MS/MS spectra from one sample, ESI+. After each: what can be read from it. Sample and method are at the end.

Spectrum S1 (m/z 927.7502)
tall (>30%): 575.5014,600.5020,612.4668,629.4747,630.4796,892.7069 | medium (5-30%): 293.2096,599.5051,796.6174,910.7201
Ion formula probably C53H104N2O8P+.

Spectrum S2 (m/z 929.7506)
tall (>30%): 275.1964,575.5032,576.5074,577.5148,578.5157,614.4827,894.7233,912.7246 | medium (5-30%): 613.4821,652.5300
Losses from the precursor: NH3 to 912.7246.

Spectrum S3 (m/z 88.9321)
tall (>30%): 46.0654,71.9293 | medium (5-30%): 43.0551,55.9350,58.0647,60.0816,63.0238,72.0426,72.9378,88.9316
Likely iron adduct ion: FeHO2+.

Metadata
Species: Homo sapiens
MS platform: 6545 Q-TOF LC/MS
Dataset: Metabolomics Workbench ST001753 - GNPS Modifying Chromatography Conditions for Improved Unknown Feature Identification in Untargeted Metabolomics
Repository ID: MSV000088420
